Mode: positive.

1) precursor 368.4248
**dominant (70-100%)** 368.4254 [precursor]
**minor (10-30%)** 60.0814 [C3H10N+]
**trace (0-10%)** 57.0706 [C4H9+], 58.0657 [C3H8N+], 71.0860 [C5H11+], 85.1018 [C6H13+], 112.0868, 130.1588 [C8H20N+], 312.3254
Result: Likely docosyl(trimethyl)azanium, CCCCCCCCCCCCCCCCCCCCCC[N+](C)(C)C or a close isomer (C25H54N, [M]+). Class: Organonitrogen compounds. Elutes at 10.0 min.
Possible structures for C25H54N [M]+ (probability): docosyl(trimethyl)azanium, CCCCCCCCCCCCCCCCCCCCCC[N+](C)(C)C, p=76%; other, p=24%

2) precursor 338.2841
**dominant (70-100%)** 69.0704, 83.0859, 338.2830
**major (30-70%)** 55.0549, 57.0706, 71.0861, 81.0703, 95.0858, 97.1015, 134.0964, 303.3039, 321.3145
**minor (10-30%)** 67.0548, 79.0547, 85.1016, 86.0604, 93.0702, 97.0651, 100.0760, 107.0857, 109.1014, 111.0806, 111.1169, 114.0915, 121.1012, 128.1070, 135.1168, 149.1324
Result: Fragments with one fitting formula: 149.1324 C11H17+, 135.1168 C10H15+, 134.0964 C9H12N+, 128.1070 C7H14NO+, 121.1012 C9H13+, 114.0915 C6H12NO+, 111.1169 C8H15+, 111.0806 C7H11O+, 109.1014 C8H13+, 107.0857 C8H11+, 100.0760 C5H10NO+, 97.1015 C7H13+, 97.0651 C6H9O+, 95.0858 C7H11+, 93.0702 C7H9+, 86.0604 C4H8NO+, 85.1016 C6H13+, 83.0859 C6H11+, 81.0703 C6H9+, 79.0547 C6H7+, 71.0861 C5H11+, 69.0704 C5H9+, 67.0548 C5H7+. Formula: undetermined. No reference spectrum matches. Elutes at 9.1 min.

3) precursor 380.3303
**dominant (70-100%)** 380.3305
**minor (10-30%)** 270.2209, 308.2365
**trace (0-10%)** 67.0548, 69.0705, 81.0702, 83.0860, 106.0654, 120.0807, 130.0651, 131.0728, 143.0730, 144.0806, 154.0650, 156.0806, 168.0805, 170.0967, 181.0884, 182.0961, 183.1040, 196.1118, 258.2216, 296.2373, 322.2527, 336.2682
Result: Fragments with one fitting formula: 170.0967 C12H12N+, 156.0806 C11H10N+, 144.0806 C10H10N+, 106.0654 C7H8N+, 81.0702 C6H9+, 69.0705 C5H9+, 67.0548 C5H7+. Formula: undetermined. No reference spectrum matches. Elutes at 10.0 min.

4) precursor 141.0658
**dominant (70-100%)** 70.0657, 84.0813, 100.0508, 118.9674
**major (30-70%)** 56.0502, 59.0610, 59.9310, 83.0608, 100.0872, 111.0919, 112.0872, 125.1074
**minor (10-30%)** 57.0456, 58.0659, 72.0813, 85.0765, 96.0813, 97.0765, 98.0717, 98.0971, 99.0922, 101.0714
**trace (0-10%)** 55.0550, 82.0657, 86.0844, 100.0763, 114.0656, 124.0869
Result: Ion formula probably C6H9N2O2+. Some main peaks are unassigned, so the spectrum may be mixed. Elutes at 10.9 min.

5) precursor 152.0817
**dominant (70-100%)** 111.0918, 112.0872
**major (30-70%)** 70.0657 [C4H8N+ (C3H2N2O lost)], 72.0449 [C3H6NO+ (C4H4N2 lost)], 95.0607 [C5H7N2+ (C2H3NO lost)]
**minor (10-30%)** 56.0502 [C3H6N+ (C4H4N2O lost)], 58.0658 [C3H8N+ (C4H2N2O lost)], 59.0612 [C2H7N2+ (C5H3NO lost)], 68.0500 [C4H6N+ (C3H4N2O lost)], 71.0608 [C3H7N2+ (C4H3NO lost)], 72.0814, 83.0608 [C4H7N2+ (C3H3NO lost)], 85.0764 [C4H9N2+ (C3HNO lost)], 86.0604 [C4H8NO+ (C3H2N2 lost)], 96.0810 [C6H10N+ (CN2O lost)], 97.0763 [C5H9N2+ (C2HNO lost)], 109.0762 [C6H9N2+ (HNCO lost)], 112.0508 [C4H6N3O+ (C3H4 lost)], 113.0711 [C5H9N2O+ (C2HN lost)], 113.0905, 113.1075, 136.0868, 137.0907, 137.1073
**trace (0-10%)** 54.0345 [C3H4N+ (C4H6N2O lost)], 69.0453 [C3H5N2+ (C4H5NO lost)], 113.0348, 121.0636
Result: Ion formula probably C7H10N3O+. Elutes at 11.9 min.

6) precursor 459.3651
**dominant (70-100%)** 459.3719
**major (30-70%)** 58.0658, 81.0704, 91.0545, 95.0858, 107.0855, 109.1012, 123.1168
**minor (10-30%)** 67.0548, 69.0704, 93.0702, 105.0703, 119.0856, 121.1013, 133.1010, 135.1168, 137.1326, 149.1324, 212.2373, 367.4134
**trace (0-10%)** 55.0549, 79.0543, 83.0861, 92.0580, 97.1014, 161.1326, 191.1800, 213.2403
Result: Fragments with one fitting formula: 161.1326 C12H17+, 149.1324 C11H17+, 137.1326 C10H17+, 135.1168 C10H15+, 133.1010 C10H13+, 123.1168 C9H15+, 121.1013 C9H13+, 119.0856 C9H11+, 109.1012 C8H13+, 107.0855 C8H11+, 105.0703 C8H9+, 97.1014 C7H13+, 95.0858 C7H11+, 93.0702 C7H9+, 91.0545 C7H7+, 83.0861 C6H11+, 81.0704 C6H9+, 79.0543 C6H7+, 69.0704 C5H9+, 67.0548 C5H7+, 58.0658 C3H8N+. Commonly read as 91.0545 (benzyl or tropylium), though other structures fit. Formula: undetermined. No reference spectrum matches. Elutes at 9.6 min.

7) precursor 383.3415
**dominant (70-100%)** 383.3414 [precursor]
**major (30-70%)** 187.1228 [C12H15N2+]
**minor (10-30%)** 186.1148 [C12H14N2+•]
**trace (0-10%)** 199.1228 [C13H15N2+], 213.1385 [C14H17N2+], 368.3184
Result: Ion formula probably C26H43N2+. Elutes at 10.6 min.

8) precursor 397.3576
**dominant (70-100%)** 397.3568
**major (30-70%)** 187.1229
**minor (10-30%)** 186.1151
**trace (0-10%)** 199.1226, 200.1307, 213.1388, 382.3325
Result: Formula candidates: C27H45N2+ (score 0.67, explains 76%). Top candidate: [M+H]+ of C27H44N2. If C27H45N2+: peaks explained: 213.1388 C14H17N2+, 199.1226 C13H15N2+, 187.1229 C12H15N2+. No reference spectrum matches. Elutes at 10.8 min.

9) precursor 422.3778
**dominant (70-100%)** 422.3778 [precursor]
**minor (10-30%)** 336.2672
**trace (0-10%)** 71.0864 [C5H11+], 106.0655 [C7H8N+], 120.0807 [C8H10N+], 134.0963 [C9H12N+], 148.1121 [C10H14N+], 162.1269, 322.2523, 350.2843 [C25H36N+ (C5H12 lost)]
Result: Likely formula C30H47N ([M+H]+, ion C30H48N+). Elutes at 10.4 min.

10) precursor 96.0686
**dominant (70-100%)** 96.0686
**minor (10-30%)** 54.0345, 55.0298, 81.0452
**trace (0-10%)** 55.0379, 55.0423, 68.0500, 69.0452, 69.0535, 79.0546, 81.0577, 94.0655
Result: Fragments with one fitting formula: 81.0452 C4H5N2+, 69.0452 C3H5N2+, 68.0500 C4H6N+. Formula: undetermined. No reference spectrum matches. Elutes at 9.7 min.

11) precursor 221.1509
**dominant (70-100%)** 112.0871 [C5H10N3+]
**major (30-70%)** 110.0714 [C5H8N3+], 138.1027 [C7H12N3+ (C3H5N3 lost)], 221.1537 [precursor]
**minor (10-30%)** 70.0658 [C4H8N+], 85.0766 [C4H9N2+], 97.0765 [C5H9N2+], 109.0762 [C6H9N2+], 111.0919 [C6H11N2+], 136.0869 [C7H10N3+ (C3H7N3 lost)], 137.0818 [C6H9N4+ (C4H8N2 lost)]
**trace (0-10%)** 59.0610 [C2H7N2+], 68.0502 [C4H6N+], 69.0453 [C3H5N2+], 71.0608 [C3H7N2+], 83.0609 [C4H7N2+], 98.0718 [C4H8N3+], 113.0826 [C4H9N4+], 122.0711 [C6H8N3+ (C4H9N3 lost)], 124.0868 [C6H10N3+ (C4H7N3 lost)], 139.0977 [C6H11N4+ (C4H6N2 lost)], 150.1025 [C8H12N3+ (C2H5N3 lost)], 162.1019 [C9H12N3+ (CH5N3 lost)], 163.0972 [C8H11N4+ (C2H6N2 lost)], 175.0980 [C9H11N4+ (CH6N2 lost)], 177.1134, 178.1335, 179.1286 [C9H15N4+ (CH2N2 lost)]
Result: Likely formula C10H16N6 ([M+H]+, ion C10H17N6+). Elutes at 10.0 min.

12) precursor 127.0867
**dominant (70-100%)** 59.0611 [C2H7N2+ (C4H4O lost)], 127.0866 [precursor]
**major (30-70%)** 69.0341 [C4H5O+ (C2H6N2 lost)], 85.0764 [C4H9N2+ (C2H2O lost)], 109.0763 [C6H9N2+ (H2O lost)]
**minor (10-30%)** 58.0658 [C3H8N+ (C3H3NO lost)], 68.0501 [C4H6N+ (C2H5NO lost)], 84.0561, 86.0605 [C4H8NO+ (C2H3N lost)], 87.0682, 110.0602 [C6H8NO+ (NH3 lost)]
**trace (0-10%)** 81.0704, 84.0447 [C4H6NO+ (C2H5N lost)], 86.0353, 86.0796, 99.0918 [C5H11N2+ (CO lost)], 110.0240
Result: Likely formula C6H10N2O ([M+H]+, ion C6H11N2O+). Elutes at 12.1 min.
Possible structures for C6H10N2O [M+H]+ (probability): CC=CC(=O)NC(C)=N (in silico), p=8%; 2,6-dimethyl-4,5-dihydropyrimidin-4-ol, CC1=NC(C)=NC(O)C1, p=6%; 2-methyl-1,4,5,6-tetrahydro-1,3-diazepin-7-one, CC1=NCCCC(=O)N1, p=5%; N-(methyliminomethyl)but-2-enamide, CC=CC(=O)NC=NC, p=5%; other, p=76%

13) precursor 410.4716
**dominant (70-100%)** 410.4713 [precursor]
**minor (10-30%)** 57.0706 [C4H9+], 228.2681 [C15H34N+], 298.3460
**trace (0-10%)** 58.0658 [C3H8N+], 67.0551, 69.0704 [C5H9+], 71.0862 [C5H11+], 81.0704, 85.1016 [C6H13+], 95.0860, 109.1014, 119.0670, 121.8782, 214.2527 [C14H32N+], 225.9547, 242.2839 [C16H36N+], 293.3444
Result: The ion is C28H60N+. Elutes at 9.6 min.

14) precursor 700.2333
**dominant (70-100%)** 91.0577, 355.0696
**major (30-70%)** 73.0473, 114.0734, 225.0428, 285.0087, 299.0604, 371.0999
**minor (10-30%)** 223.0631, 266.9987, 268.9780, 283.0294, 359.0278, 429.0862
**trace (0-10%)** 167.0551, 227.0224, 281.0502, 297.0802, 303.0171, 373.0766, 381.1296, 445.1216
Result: Reads as siloxane background ion. Elutes at 10.5 min.

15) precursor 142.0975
**dominant (70-100%)** 70.0657 [C4H8N+ (C2H4N2O lost)], 84.0812 [C5H10N+ (CH2N2O lost)], 100.0508 [C3H6N3O+ (C3H6 lost)], 100.0872 [C4H10N3+ (C2H2O lost)], 118.9674, 142.0974 [precursor]
**major (30-70%)** 56.0501 [C3H6N+ (C3H6N2O lost)], 59.0611 [C2H7N2+ (C4H5NO lost)], 59.9309, 83.0609 [C4H7N2+ (C2H5NO lost)], 98.0716 [C4H8N3+ (C2H4O lost)], 99.0920 [C5H11N2+ (HNCO lost)], 111.0919, 112.0870 [C5H10N3+ (CH2O lost)], 125.1074
**minor (10-30%)** 58.0659 [C3H8N+ (C3H4N2O lost)], 72.0813 [C4H10N+ (C2H2N2O lost)], 85.0765 [C4H9N2+ (C2H3NO lost)], 86.0604 [C4H8NO+ (C2H4N2 lost)], 96.0811, 97.0765 [C5H9N2+ (CH3NO lost)]
**trace (0-10%)** 68.0501 [C4H6N+ (C2H6N2O lost)], 82.0656 [C5H8N+ (CH4N2O lost)], 98.0970, 99.0553 [C4H7N2O+ (C2H5N lost)], 100.9570, 101.0712 [C4H9N2O+ (C2H3N lost)], 124.0863 [C6H10N3+ (H2O lost)]
Result: The ion is C6H12N3O+. Elutes at 10.2 min.

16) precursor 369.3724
**dominant (70-100%)** 57.0706 [C4H9+], 81.0702 [C6H9+], 95.0859 [C7H11+]
**major (30-70%)** 55.0550 [C4H7+], 67.0548 [C5H7+], 69.0704 [C5H9+], 71.0861 [C5H11+], 83.0859 [C6H11+], 97.1015 [C7H13+], 109.1013 [C8H13+], 351.3613
**minor (10-30%)** 85.1014 [C6H13+], 111.1170 [C8H15+], 123.1170 [C9H15+], 141.1268 [C9H17O+]
**trace (0-10%)** 60.0814, 85.0770, 93.0703 [C7H9+], 147.1169, 312.1739, 316.9830, 333.3501
Result: Likely formula C24H48O2 ([M+H]+, ion C24H49O2+). Elutes at 9.3 min.

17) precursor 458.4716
**dominant (70-100%)** 458.4712 [precursor]
**major (30-70%)** 58.0658 [C3H8N+], 91.0546 [C7H7+], 212.2369 [C14H30N+], 366.4083
**trace (0-10%)** 142.0317, 198.2215 [C13H28N+]
Result: Tentatively benzyl-didodecyl-methylazanium, CCCCCCCCCCCC[N+](C)(CCCCCCCCCCCC)Cc1ccccc1 or a related isomer (C32H60N, [M]+). Class: Benzene and substituted derivatives. Elutes at 9.8 min.
Possible structures for C32H60N [M]+ (probability): benzyl-didodecyl-methylazanium, CCCCCCCCCCCC[N+](C)(CCCCCCCCCCCC)Cc1ccccc1, p=54%; benzyl-dimethyl-tricosylazanium, CCCCCCCCCCCCCCCCCCCCCCC[N+](C)(C)Cc1ccccc1, p=15%; other, p=31%

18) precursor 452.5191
**dominant (70-100%)** 452.5186 [precursor]
**minor (10-30%)** 58.0658 [C3H8N+]
**trace (0-10%)** 57.0706 [C4H9+], 71.0862 [C5H11+], 155.0696, 172.2058 [C11H26N+], 184.2053, 310.3470 [C21H44N+], 312.3622 [C21H46N+]
Result: Tentatively tris-decyl(methyl)azanium, CCCCCCCCCC[N+](C)(CCCCCCCCCC)CCCCCCCCCC or a related isomer (C31H66N, [M]+). Elutes at 11.6 min.
Possible structures for C31H66N [M]+ (probability): tris-decyl(methyl)azanium, CCCCCCCCCC[N+](C)(CCCCCCCCCC)CCCCCCCCCC, p=41%; other, p=59%

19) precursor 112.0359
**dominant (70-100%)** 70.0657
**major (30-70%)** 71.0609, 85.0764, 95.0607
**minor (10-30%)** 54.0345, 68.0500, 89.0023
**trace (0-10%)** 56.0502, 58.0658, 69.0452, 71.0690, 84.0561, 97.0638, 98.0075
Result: Formula: undetermined. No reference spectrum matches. Elutes at 11.2 min.

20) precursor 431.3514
**dominant (70-100%)** 167.0701 [C9H11O3+]
**major (30-70%)** 431.3507 [precursor]
**minor (10-30%)** 55.0550 [C4H7+], 57.0706 [C4H9+], 71.0862 [C5H11+], 95.0858 [C7H11+], 137.0597 [C8H9O2+], 151.0753 [C9H11O2+], 165.0547 [C9H9O3+], 165.0908 [C10H13O2+], 207.1008
**trace (0-10%)** 67.0548 [C5H7+], 69.0705 [C5H9+], 81.0705 [C6H9+], 85.1013 [C6H13+], 109.1015 [C8H13+], 161.0596 [C10H9O2+], 179.0709 [C10H11O3+], 189.0910 [C12H13O2+], 193.0861 [C11H13O3+], 221.1168 [C13H17O3+]
Result: Likely formula C28H46O3 ([M+H]+, ion C28H47O3+). Elutes at 10.0 min.
Possible structures for C28H46O3 [M+H]+ (probability): CC(=CCC1=C(O)C(C)=C(C)C(=O)C1=O)CCCC(C)CCCC(C)CCCC(C)C, p=25%; CC1=C(C)C2=C(CCC(C)(CCCC(C)CCCC(C)CCCC(C)C)O2)C(=O)C1=O, p=19%; 2-hexadecyl-2,7,8-trimethyl-3,4-dihydrochromene-5,6-dione, CCCCCCCCCCCCCCCCC1(C)CCC2=C(O1)C(C)=C(C)C(=O)C2=O, p=3%; other, p=53%

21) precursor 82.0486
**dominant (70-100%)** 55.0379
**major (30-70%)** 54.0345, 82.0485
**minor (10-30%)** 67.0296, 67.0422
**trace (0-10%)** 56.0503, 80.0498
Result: Losses from the precursor: HCN to 55.0379. Formula: undetermined. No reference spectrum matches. Elutes at 12.0 min.

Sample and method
Instrument: Q Exactive Plus
Preparation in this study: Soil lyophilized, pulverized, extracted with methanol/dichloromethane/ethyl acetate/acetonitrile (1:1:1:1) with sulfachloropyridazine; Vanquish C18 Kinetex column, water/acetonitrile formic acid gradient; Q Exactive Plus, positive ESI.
Run details: setting: city: Ladera Ranch; method: C18 reverse phase, positive mode, Q Exactive Plus; state: CA; material: backyard soil; extract: methanol/dichloromethane/ethyl acetate/acetonitrile 1:1:1:1
Dataset: Universtiy of Oklahoma USA soils 2019
